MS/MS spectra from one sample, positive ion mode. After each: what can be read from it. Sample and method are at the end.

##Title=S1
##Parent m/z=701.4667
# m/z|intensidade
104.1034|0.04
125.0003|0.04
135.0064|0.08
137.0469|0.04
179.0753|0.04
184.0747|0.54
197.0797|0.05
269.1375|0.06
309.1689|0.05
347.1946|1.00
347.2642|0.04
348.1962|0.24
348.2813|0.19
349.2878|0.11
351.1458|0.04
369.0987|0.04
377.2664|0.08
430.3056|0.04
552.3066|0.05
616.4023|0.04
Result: Formula candidates: C38H66N2NaO8+, score 0.09. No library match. tR 7.9 min.

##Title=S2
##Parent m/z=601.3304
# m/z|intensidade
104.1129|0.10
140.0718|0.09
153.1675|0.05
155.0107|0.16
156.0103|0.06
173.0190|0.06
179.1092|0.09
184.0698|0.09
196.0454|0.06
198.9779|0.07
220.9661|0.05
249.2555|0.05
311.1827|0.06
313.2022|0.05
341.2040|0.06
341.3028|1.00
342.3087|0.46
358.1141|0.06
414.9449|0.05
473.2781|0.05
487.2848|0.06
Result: Ion formula probably C27H54O12P+. A better scan would help confirm this. tR 7.5 min.

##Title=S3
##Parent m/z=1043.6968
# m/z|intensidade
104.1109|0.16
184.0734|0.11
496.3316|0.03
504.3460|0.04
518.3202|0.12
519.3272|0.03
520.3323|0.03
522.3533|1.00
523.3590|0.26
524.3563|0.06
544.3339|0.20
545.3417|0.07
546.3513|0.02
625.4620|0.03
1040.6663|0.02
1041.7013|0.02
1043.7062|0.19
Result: Ion formula C52H105N2O14P2+; adduct and structure open. Much of the strong signal is not assigned to this ion. tR 6.7 min.

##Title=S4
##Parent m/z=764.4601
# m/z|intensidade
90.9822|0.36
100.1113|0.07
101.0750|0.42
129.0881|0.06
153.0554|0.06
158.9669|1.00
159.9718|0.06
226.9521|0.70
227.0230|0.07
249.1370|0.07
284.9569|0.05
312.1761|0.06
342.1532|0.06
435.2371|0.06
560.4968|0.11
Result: Small ions: 153.0554 C8H9O3+, 100.1113 C6H14N+. No confident formula. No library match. tR 12.0 min.

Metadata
Source: Mus musculus
Acquired on: maXis 4G
Preparation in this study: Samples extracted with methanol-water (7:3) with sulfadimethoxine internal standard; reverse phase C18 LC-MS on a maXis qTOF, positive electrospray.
Sample: treatment: taurocholic acid gavage; material: jejunum; extract: methanol-water (7:3)
Study: Bile acids gavage experiment
